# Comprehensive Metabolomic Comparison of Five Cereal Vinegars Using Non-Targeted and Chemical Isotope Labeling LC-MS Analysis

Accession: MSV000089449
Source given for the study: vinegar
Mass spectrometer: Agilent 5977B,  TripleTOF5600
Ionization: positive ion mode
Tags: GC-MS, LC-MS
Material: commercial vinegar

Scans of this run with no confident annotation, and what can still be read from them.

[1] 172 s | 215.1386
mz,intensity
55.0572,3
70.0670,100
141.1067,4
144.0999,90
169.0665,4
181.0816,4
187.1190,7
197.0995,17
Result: C10H19N2O3+; most likely C10H18N2O3 as [M+H]+. No structure assigned. Some main peaks are unassigned, so the spectrum may be mixed.

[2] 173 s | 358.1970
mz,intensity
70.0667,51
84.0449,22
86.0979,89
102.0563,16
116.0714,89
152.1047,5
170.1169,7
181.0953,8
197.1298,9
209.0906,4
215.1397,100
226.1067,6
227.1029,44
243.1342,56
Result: [M+H]+ of C16H27N3O6; a weak lead is Glu-Ile-Pro, CCC(C)C(NC(=O)C(N)CCC(=O)O)C(=O)N1CCCC1C(=O)O or something close to it. Likely class: Carboxylic acids and derivatives. (p = 0.50).
Candidates for C16H27N3O6 [M+H]+, with the chance of each: Glu-Ile-Pro, CCC(C)C(NC(=O)C(N)CCC(=O)O)C(=O)N1CCCC1C(=O)O, p=23%; Glu-Leu-Pro, CC(C)CC(NC(=O)C(N)CCC(=O)O)C(=O)N1CCCC1C(=O)O, p=11%; something else, p=66%

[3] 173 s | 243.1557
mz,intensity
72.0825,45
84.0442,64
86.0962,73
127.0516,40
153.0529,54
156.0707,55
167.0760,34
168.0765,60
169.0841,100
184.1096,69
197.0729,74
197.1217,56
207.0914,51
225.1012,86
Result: Fragments with one fitting formula: 168.0765 C7H10N3O2+. No confident formula. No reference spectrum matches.

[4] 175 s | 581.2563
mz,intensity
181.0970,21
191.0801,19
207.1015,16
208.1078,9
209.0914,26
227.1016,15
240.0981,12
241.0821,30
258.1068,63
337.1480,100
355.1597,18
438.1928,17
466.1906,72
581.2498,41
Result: C25H37N6O10+; most likely C25H36N6O10 as [M+H]+. No structure assigned. (p = 0.79)

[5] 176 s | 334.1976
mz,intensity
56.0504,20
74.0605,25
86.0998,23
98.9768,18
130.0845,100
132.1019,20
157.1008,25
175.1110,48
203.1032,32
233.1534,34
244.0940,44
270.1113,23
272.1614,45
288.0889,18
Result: Fragments with one fitting formula: 74.0605 C3H8NO+, 56.0504 C3H6N+. No confident formula. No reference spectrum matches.

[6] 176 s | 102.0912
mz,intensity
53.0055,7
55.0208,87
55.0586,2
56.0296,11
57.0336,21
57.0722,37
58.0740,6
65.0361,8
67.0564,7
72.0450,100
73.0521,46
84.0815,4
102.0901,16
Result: Mass differences fit C2H7N to 57.0336. Tentative composition C5H12NO+. This spectrum alone may not be enough to confirm it. (p = 0.79)

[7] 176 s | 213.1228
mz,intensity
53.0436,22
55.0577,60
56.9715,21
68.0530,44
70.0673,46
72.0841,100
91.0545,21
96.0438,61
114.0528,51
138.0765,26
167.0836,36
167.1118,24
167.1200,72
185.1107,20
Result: Tentative composition C10H17N2O3+. Possibly formed in the source. Some main peaks are unassigned, so the spectrum may be mixed.

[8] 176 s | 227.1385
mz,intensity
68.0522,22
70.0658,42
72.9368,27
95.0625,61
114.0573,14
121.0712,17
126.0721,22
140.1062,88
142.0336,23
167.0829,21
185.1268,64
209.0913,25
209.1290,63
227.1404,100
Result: Mass differences fit H2O to 209.1290. C11H19N2O3+; most likely C11H18N2O3 as [M+H]+. No structure assigned.

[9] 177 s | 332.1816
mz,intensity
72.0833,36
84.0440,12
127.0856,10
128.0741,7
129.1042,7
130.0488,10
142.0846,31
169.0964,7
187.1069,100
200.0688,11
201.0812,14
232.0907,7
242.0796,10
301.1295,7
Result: Tentative composition C14H26N3O6+. (p = 0.54).
Candidates for C14H25N3O6 [M+H]+, with the chance of each: Asp-Val-Val, CC(C)C(NC(=O)C(NC(=O)C(N)CC(=O)O)C(C)C)C(=O)O, p=20%; Val-Asp-Val, CC(C)C(N)C(=O)NC(CC(=O)O)C(=O)NC(C(=O)O)C(C)C, p=8%; something else, p=72%

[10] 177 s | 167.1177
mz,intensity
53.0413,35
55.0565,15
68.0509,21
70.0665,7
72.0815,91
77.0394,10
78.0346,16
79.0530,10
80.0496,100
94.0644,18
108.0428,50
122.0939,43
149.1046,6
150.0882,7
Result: Tentative composition C9H15N2O+. Possibly formed in the source. (p = 0.86)

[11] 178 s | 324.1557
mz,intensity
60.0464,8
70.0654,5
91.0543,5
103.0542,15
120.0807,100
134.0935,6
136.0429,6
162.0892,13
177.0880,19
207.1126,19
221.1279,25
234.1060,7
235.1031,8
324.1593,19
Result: C15H22N3O5+; most likely C15H21N3O5 as [M+H]+. No structure assigned. (p = 0.99).
Candidates for C15H21N3O5 [M+H]+, with the chance of each: Phe-Ser-Ala, CC(NC(=O)C(CO)NC(=O)C(N)Cc1ccccc1)C(=O)O, p=30%; Ser-Phe-Ala, CC(NC(=O)C(Cc1ccccc1)NC(=O)C(N)CO)C(=O)O, p=4%; something else, p=66%

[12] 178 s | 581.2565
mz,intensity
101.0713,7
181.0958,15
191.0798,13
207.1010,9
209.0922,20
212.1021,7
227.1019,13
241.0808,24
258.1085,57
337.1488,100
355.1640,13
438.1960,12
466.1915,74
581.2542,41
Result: C25H37N6O10+; most likely C25H36N6O10 as [M+H]+. No structure assigned. (p = 0.78)

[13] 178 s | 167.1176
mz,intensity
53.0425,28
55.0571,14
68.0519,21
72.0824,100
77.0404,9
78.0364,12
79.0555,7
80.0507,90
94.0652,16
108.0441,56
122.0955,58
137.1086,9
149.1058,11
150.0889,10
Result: Mass differences fit CH3NO to 122.0955, C3H9N to 108.0441. Tentative composition C9H15N2O+. Possibly formed in the source. (p = 0.84)

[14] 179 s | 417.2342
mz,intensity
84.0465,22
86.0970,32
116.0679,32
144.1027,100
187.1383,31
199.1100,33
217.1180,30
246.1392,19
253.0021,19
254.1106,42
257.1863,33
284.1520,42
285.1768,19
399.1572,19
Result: Fragments with one fitting formula: 144.1027 C7H14NO2+, 86.0970 C5H12N+. No confident formula. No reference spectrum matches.

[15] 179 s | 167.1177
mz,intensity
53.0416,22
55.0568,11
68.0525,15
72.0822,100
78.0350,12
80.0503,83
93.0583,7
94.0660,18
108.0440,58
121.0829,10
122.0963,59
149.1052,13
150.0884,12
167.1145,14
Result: Mass differences fit CH3NO to 122.0963, C3H9N to 108.0440. Tentative composition C9H15N2O+. Possibly formed in the source. (p = 0.84)
